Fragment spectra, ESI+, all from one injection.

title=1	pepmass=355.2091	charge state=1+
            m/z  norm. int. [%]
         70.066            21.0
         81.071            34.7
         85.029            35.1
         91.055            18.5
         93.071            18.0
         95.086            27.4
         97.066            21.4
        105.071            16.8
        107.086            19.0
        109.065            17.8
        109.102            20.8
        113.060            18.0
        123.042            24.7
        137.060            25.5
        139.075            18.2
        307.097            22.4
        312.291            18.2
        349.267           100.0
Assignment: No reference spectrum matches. No formula scored well. By mass alone: 113.060 C6H9O2+, 109.102 C8H13+, 109.065 C7H9O+, 107.086 C8H11+, 97.066 C6H9O+, 95.086 C7H11+, 93.071 C7H9+, 85.029 C4H5O2+, 81.071 C6H9+. Retention 578 s.

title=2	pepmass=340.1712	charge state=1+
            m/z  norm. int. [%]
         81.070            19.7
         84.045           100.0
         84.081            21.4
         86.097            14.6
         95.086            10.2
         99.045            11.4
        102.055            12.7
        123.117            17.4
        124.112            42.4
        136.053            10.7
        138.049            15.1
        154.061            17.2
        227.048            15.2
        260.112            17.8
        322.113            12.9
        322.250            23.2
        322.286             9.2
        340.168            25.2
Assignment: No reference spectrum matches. Ranked ion formulas (unconfirmed): C12H26N3O8+ (60% of fragment height). By mass alone: 124.112 C8H14N+, 123.117 C9H15+, 102.055 C4H8NO2+, 95.086 C7H11+, 86.097 C5H12N+, 84.081 C5H10N+, 84.045 C4H6NO+, 81.070 C6H9+. Retention 579 s.

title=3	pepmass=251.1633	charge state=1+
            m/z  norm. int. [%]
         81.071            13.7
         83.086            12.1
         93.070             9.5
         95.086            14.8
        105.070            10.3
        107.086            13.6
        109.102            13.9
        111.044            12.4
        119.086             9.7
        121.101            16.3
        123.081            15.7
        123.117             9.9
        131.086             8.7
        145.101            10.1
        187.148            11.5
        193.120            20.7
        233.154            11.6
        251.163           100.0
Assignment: Best ion formula, uncertain: C13H24NaO3+. Retention 582 s.
Fragment ions: 81.071: C6H9+ loss of C7H15NaO3; 83.086: C6H11+ loss of C7H13NaO3; 93.070: C7H9+ loss of C6H15NaO3; 95.086: C7H11+ loss of C6H13NaO3; 105.070: C8H9+ loss of C5H15NaO3; 107.086: C8H11+ loss of C5H13NaO3; 109.102: C8H13+ loss of C5H11NaO3; 111.044: C6H7O2+ loss of C7H17NaO; 119.086: C9H11+ loss of C4H13NaO3; 121.101: C9H13+ loss of C4H11NaO3; 123.081: C8H11O+ loss of C5H13NaO2; 123.117: C9H15+ loss of C4H9NaO3; 131.086: C10H11+ loss of C3H13NaO3; 145.101: C11H13+ loss of C2H11NaO3; 193.120: C10H18NaO2+ loss of C3H6O; 251.163: C13H24NaO3+ (precursor)

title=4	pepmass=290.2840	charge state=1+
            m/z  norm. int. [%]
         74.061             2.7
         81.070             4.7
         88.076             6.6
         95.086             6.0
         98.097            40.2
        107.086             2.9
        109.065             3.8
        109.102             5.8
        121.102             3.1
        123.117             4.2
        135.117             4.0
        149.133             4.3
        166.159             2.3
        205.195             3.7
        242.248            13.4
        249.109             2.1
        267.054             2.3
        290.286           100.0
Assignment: Best ion formula, uncertain: C20H36N+. Retention 583 s.
Fragment ions: 81.070: C6H9+; 95.086: C7H11+ loss of C13H25N; 98.097: C6H12N+ loss of C14H24; 107.086: C8H11+ loss of C12H25N; 109.102: C8H13+ loss of C12H23N; 121.102: C9H13+ loss of C11H23N; 123.117: C9H15+ loss of C11H21N; 135.117: C10H15+ loss of C10H21N; 149.133: C11H17+ loss of C9H19N; 166.159: C11H20N+ loss of C9H16; 205.195: C15H25+ loss of C5H11N; 290.286: C20H36N+ (precursor)

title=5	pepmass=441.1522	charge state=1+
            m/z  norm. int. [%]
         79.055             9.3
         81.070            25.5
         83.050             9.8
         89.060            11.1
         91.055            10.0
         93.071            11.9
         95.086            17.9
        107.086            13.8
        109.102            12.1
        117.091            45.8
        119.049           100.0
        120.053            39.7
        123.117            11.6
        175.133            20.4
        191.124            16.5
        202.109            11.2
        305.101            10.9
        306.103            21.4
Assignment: Likely formula C22H26O8 ([M+Na]+, ion C22H26NaO8+). A better scan would help confirm this. Retention 589 s.
Fragment ions: 79.055: C6H7+; 81.070: C6H9+; 83.050: C5H7O+; 89.060: C4H9O2+; 91.055: C7H7+; 93.071: C7H9+; 95.086: C7H11+; 107.086: C8H11+; 109.102: C8H13+; 117.091: C6H13O2+; 119.049: C8H7O+; 123.117: C9H15+; 175.133: C9H19O3+; 305.101: C14H18NaO6+ loss of C8H8O2

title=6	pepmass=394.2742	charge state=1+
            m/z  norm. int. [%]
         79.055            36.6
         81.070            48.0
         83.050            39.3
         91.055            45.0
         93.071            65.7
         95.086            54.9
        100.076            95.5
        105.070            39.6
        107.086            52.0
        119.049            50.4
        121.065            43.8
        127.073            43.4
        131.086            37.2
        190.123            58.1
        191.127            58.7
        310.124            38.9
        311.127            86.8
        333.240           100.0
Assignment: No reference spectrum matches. No formula scored well. By mass alone: 131.086 C10H11+, 121.065 C8H9O+, 107.086 C8H11+, 105.070 C8H9+, 100.076 C5H10NO+, 95.086 C7H11+, 93.071 C7H9+, 91.055 C7H7+, 83.050 C5H7O+, 81.070 C6H9+, 79.055 C6H7+. Retention 590 s.

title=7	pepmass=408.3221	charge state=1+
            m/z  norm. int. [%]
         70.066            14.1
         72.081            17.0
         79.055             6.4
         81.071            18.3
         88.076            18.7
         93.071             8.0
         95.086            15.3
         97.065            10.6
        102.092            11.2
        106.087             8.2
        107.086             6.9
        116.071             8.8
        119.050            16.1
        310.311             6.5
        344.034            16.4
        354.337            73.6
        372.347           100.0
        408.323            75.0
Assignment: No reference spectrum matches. No formula scored well. Precursor loses HCl to 372.347. By mass alone: 116.071 C5H10NO2+, 107.086 C8H11+, 106.087 C4H12NO2+, 102.092 C5H12NO+, 97.065 C6H9O+, 95.086 C7H11+, 93.071 C7H9+, 88.076 C4H10NO+, 81.071 C6H9+, 79.055 C6H7+, 72.081 C4H10N+, 70.066 C4H8N+. Retention 590 s.

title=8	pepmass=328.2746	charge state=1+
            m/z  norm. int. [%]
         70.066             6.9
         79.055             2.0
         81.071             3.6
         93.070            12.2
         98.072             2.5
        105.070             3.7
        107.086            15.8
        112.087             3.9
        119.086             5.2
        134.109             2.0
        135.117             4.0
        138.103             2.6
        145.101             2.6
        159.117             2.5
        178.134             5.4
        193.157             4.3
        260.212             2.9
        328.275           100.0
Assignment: Best ion formula, uncertain: C21H34N3+. Retention 597 s.
Fragment ions: 70.066: C4H8N+; 79.055: C6H7+; 81.071: C6H9+; 93.070: C7H9+; 98.072: C4H8N3+; 105.070: C8H9+; 107.086: C8H11+; 112.087: C5H10N3+; 119.086: C9H11+; 134.109: C10H14+•; 135.117: C10H15+ loss of C11H19N3; 138.103: C7H12N3+ loss of C14H22; 145.101: C11H13+ loss of C10H21N3; 159.117: C12H15+ loss of C9H19N3; 178.134: C10H16N3+ loss of C11H18; 193.157: C11H19N3+•; 260.212: C16H26N3+ loss of C5H8; 328.275: C21H34N3+ (precursor)

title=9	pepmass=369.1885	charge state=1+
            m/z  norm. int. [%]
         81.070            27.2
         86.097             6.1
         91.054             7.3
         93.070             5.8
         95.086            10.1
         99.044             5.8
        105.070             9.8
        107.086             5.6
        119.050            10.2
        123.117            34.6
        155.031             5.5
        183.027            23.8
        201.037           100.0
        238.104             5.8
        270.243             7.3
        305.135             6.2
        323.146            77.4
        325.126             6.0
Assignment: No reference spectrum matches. Ranked ion formulas (unconfirmed): C17H30NaO7+ (80% of fragment height); C23H29O2S+ (80% of fragment height). Precursor loses C2H6O to 323.146. By mass alone: 123.117 C9H15+, 107.086 C8H11+, 105.070 C8H9+, 99.044 C5H7O2+, 95.086 C7H11+, 93.070 C7H9+, 91.054 C7H7+, 86.097 C5H12N+, 81.070 C6H9+. Retention 613 s.

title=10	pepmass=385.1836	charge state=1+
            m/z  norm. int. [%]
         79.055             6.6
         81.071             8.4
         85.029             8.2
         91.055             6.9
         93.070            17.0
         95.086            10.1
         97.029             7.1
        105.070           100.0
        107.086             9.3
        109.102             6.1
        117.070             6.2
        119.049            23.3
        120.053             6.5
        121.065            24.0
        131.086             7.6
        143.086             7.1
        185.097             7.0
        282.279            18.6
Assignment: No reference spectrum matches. Ranked ion formulas (unconfirmed): C17H30NaO8+ (86% of fragment height). By mass alone: 143.086 C11H11+, 131.086 C10H11+, 121.065 C8H9O+, 117.070 C9H9+, 109.102 C8H13+, 107.086 C8H11+, 105.070 C8H9+, 97.029 C5H5O2+, 95.086 C7H11+, 93.070 C7H9+, 91.055 C7H7+, 85.029 C4H5O2+, 81.071 C6H9+, 79.055 C6H7+. Retention 614 s.

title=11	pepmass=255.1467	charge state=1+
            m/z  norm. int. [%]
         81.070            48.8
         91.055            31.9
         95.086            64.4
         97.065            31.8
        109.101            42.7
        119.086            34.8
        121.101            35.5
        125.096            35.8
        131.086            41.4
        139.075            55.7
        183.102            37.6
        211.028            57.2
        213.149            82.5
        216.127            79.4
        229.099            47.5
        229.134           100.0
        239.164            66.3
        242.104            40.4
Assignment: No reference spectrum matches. No formula scored well. By mass alone: 131.086 C10H11+, 125.096 C8H13O+, 121.101 C9H13+, 119.086 C9H11+, 109.101 C8H13+, 97.065 C6H9O+, 95.086 C7H11+, 91.055 C7H7+, 81.070 C6H9+. Retention 627 s.

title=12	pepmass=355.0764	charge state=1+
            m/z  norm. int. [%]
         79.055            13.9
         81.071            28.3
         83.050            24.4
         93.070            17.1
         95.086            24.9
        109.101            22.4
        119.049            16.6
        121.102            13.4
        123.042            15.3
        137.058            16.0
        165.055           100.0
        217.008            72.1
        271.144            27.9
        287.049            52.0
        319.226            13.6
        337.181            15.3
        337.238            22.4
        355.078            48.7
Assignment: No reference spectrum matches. No formula scored well. By mass alone: 121.102 C9H13+, 109.101 C8H13+, 95.086 C7H11+, 93.070 C7H9+, 83.050 C5H7O+, 81.071 C6H9+, 79.055 C6H7+. Retention 627 s.

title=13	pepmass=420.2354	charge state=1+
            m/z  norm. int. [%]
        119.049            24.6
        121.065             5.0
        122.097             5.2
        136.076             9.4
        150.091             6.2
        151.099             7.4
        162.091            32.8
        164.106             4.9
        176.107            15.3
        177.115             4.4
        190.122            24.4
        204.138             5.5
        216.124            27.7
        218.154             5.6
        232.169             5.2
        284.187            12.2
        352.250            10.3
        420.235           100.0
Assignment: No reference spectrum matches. Ranked ion formulas (unconfirmed): C21H35NNaO6+ (86% of fragment height). By mass alone: 162.091 C10H12NO+, 150.091 C9H12NO+, 136.076 C8H10NO+, 122.097 C8H12N+, 121.065 C8H9O+. Retention 632 s.

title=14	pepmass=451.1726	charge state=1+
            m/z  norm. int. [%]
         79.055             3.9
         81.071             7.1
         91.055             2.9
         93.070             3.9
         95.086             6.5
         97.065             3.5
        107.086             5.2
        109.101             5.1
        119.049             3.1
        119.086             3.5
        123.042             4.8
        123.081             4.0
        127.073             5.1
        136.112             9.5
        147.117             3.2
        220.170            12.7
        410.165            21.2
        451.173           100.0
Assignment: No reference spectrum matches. No formula scored well. By mass alone: 147.117 C11H15+, 136.112 C9H14N+, 123.081 C8H11O+, 119.086 C9H11+, 109.101 C8H13+, 107.086 C8H11+, 97.065 C6H9O+, 95.086 C7H11+, 93.070 C7H9+, 91.055 C7H7+, 81.071 C6H9+. Retention 636 s.

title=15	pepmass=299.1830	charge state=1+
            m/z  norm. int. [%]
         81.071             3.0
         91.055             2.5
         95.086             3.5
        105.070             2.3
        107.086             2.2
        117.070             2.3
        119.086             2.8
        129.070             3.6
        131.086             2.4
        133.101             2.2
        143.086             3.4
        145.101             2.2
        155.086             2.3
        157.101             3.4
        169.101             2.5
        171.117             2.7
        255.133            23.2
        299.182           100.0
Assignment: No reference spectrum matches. No formula scored well. By mass alone: 169.101 C13H13+, 157.101 C12H13+, 155.086 C12H11+, 145.101 C11H13+, 143.086 C11H11+, 133.101 C10H13+, 131.086 C10H11+, 129.070 C10H9+, 119.086 C9H11+, 117.070 C9H9+, 107.086 C8H11+, 105.070 C8H9+, 95.086 C7H11+, 91.055 C7H7+, 81.071 C6H9+. Retention 637 s.

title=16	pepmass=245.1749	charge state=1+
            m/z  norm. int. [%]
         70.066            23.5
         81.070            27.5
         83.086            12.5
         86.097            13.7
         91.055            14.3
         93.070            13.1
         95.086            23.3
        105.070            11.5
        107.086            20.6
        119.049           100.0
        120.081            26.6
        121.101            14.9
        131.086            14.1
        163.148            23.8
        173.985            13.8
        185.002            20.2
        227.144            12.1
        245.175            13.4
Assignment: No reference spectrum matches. No formula scored well. By mass alone: 120.081 C8H10N+, 95.086 C7H11+, 86.097 C5H12N+, 83.086 C6H11+, 81.070 C6H9+, 70.066 C4H8N+. Retention 639 s.

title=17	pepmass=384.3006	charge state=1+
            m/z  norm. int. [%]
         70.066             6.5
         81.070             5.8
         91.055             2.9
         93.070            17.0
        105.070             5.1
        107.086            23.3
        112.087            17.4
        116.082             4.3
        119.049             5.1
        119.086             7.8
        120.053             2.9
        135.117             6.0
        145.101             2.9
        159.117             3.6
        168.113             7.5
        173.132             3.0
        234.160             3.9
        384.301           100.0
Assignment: Best ion formula, uncertain: C24H38N3O+. Retention 640 s.
Fragment ions: 70.066: C4H8N+; 81.070: C6H9+; 91.055: C7H7+; 93.070: C7H9+; 105.070: C8H9+; 107.086: C8H11+; 112.087: C5H10N3+; 116.082: C4H10N3O+; 119.049: C8H7O+; 119.086: C9H11+; 135.117: C10H15+; 145.101: C11H13+; 159.117: C12H15+; 168.113: C8H14N3O+; 173.132: C13H17+; 234.160: C13H20N3O+ loss of C11H18; 384.301: C24H38N3O+ (precursor)

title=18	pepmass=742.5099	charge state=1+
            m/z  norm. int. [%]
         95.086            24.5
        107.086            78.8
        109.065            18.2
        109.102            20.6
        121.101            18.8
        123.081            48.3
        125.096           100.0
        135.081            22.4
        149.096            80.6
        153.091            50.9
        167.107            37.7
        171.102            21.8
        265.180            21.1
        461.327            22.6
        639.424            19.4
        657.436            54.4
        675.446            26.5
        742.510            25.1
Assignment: [M+NH4]+ of C40H68O11; best candidate, uncertain: Nigericin, COC1CC(CC2CCC(C)C(C(C)C(=O)O)O2)OC2(OC(C)(C3CCC(C)(C4OC(C5OC(O)(CO)C(C)CC5C)CC4C)O3)CC2C)C1C. Retention 644 s.
Candidates for C40H68O11 [M+NH4]+, with the chance of each: Nigericin, COC1CC(CC2CCC(C)C(C(C)C(=O)O)O2)OC2(OC(C)(C3CCC(C)(C4OC(C5OC(O)(CO)C(C)CC5C)CC4C)O3)CC2C)C1C, p=53%; Abierixin, COC1CC(CC(O)CCC(C)C=C(C)C(=O)O)OC2(OC(C)(C3CCC(C)(C4OC(C5OC(O)(CO)C(C)CC5C)CC4C)O3)CC2C)C1C, p=12%; CC1CC(C)C(O)(CO)OC1C1CC(C)C(C2(C)CCC(C3(C)CC(C)C4(OC(CC5CCC(C)C(C(C)C(=O)O)O5)CC(CO)C4C)O3)O2)O1, p=4%; not listed, p=31%
Fragment ions: 95.086: C7H11+; 107.086: C8H11+; 109.065: C7H9O+; 109.102: C8H13+; 121.101: C9H13+; 123.081: C8H11O+; 125.096: C8H13O+; 135.081: C9H11O+; 149.096: C10H13O+; 153.091: C9H13O2+; 167.107: C10H15O2+; 171.102: C9H15O3+; 265.180: C16H25O3+; 461.327: C28H45O5+; 657.436: C39H61O8+ loss of CH11NO3; 675.446: C39H63O9+ loss of CH9NO2; 742.510: C40H72NO11+ (precursor)

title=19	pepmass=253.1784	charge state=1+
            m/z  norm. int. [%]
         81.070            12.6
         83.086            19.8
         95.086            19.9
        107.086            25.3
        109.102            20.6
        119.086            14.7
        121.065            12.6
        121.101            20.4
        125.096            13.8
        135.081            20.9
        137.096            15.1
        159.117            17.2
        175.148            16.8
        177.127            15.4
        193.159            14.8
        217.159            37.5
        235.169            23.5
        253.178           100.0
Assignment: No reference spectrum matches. No formula scored well. Precursor loses H2O to 235.169, 2 H2O to 217.159, C2H4O2 to 193.159. By mass alone: 137.096 C9H13O+, 135.081 C9H11O+, 125.096 C8H13O+, 121.101 C9H13+, 121.065 C8H9O+, 119.086 C9H11+, 109.102 C8H13+, 107.086 C8H11+, 95.086 C7H11+, 83.086 C6H11+. Retention 647 s.

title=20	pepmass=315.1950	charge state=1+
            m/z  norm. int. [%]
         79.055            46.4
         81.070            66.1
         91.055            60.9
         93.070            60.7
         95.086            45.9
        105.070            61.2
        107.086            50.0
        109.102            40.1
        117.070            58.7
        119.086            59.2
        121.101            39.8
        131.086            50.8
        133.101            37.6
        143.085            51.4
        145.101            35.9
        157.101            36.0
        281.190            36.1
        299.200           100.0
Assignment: The ion is C20H27O3+. Retention 662 s.
Fragment ions: 79.055: C6H7+; 81.070: C6H9+; 91.055: C7H7+; 93.070: C7H9+; 95.086: C7H11+; 105.070: C8H9+; 107.086: C8H11+; 109.102: C8H13+; 117.070: C9H9+ loss of C11H18O3; 119.086: C9H11+ loss of C11H16O3; 121.101: C9H13+ loss of C11H14O3; 131.086: C10H11+ loss of C10H16O3; 133.101: C10H13+ loss of C10H14O3; 143.085: C11H11+ loss of C9H16O3; 145.101: C11H13+ loss of C9H14O3; 157.101: C12H13+ loss of C8H14O3

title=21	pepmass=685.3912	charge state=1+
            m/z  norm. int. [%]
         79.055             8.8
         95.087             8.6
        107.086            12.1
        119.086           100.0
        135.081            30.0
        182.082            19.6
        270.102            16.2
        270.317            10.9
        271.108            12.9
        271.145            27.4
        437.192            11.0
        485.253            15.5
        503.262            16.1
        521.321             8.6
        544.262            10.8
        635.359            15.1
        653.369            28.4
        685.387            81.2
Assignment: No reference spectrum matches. No formula scored well. By mass alone: 135.081 C9H11O+, 119.086 C9H11+, 107.086 C8H11+. Retention 670 s.

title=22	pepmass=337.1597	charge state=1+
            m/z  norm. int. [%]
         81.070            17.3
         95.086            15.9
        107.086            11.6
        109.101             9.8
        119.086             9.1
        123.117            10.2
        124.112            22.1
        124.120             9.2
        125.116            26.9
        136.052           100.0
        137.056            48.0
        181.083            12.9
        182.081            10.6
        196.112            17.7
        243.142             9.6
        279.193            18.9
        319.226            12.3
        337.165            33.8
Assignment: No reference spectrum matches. No formula scored well. By mass alone: 124.112 C8H14N+, 123.117 C9H15+, 119.086 C9H11+, 109.101 C8H13+, 107.086 C8H11+, 95.086 C7H11+, 81.070 C6H9+. Retention 674 s.

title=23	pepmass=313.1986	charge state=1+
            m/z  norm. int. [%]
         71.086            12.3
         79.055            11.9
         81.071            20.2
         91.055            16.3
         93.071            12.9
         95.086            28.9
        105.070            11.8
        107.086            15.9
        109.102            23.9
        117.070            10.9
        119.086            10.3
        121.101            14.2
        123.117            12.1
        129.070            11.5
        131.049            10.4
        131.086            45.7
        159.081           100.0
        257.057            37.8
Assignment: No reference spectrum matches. No formula scored well. By mass alone: 131.086 C10H11+, 129.070 C10H9+, 123.117 C9H15+, 121.101 C9H13+, 119.086 C9H11+, 117.070 C9H9+, 109.102 C8H13+, 107.086 C8H11+, 105.070 C8H9+, 95.086 C7H11+, 93.071 C7H9+, 91.055 C7H7+, 81.071 C6H9+, 79.055 C6H7+, 71.086 C5H11+. Retention 682 s.

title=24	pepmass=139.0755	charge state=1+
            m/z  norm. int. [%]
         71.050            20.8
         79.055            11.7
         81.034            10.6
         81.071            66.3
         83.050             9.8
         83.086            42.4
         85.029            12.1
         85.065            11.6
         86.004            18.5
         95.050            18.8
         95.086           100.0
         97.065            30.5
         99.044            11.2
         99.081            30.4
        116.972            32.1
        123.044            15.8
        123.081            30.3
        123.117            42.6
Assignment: Likely formula C8H10O2 ([M+H]+, ion C8H11O2+). Retention 686 s.
Fragment ions: 71.050: C4H7O+ loss of C4H4O; 79.055: C6H7+ loss of C2H4O2; 81.034: C5H5O+ loss of C3H6O; 81.071: C6H9+ loss of C2H2O2; 83.050: C5H7O+ loss of C3H4O; 83.086: C6H11+ loss of C2O2; 85.029: C4H5O2+ loss of C4H6; 85.065: C5H9O+ loss of C3H2O; 95.050: C6H7O+ loss of C2H4O; 95.086: C7H11+ loss of CO2; 97.065: C6H9O+ loss of C2H2O; 99.044: C5H7O2+ loss of C3H4; 123.044: C7H7O2+ loss of CH4

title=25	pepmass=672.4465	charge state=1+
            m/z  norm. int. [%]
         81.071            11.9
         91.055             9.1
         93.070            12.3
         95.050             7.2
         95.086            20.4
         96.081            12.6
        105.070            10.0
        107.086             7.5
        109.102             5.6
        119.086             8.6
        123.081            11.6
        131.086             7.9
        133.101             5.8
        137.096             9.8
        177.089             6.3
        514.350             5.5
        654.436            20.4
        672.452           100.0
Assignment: Best ion formula, uncertain: C39H62NO8+. Retention 690 s.
Fragment ions: 81.071: C6H9+; 91.055: C7H7+; 93.070: C7H9+; 95.050: C6H7O+; 95.086: C7H11+; 96.081: C6H10N+; 105.070: C8H9+; 107.086: C8H11+; 109.102: C8H13+; 119.086: C9H11+; 123.081: C8H11O+; 131.086: C10H11+; 133.101: C10H13+; 137.096: C9H13O+; 514.350: C28H50O8+•; 672.452: C39H62NO8+ (precursor)

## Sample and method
Study organism: Streptomyces
Instrument: Q Exactive
Extract: methanol
Study: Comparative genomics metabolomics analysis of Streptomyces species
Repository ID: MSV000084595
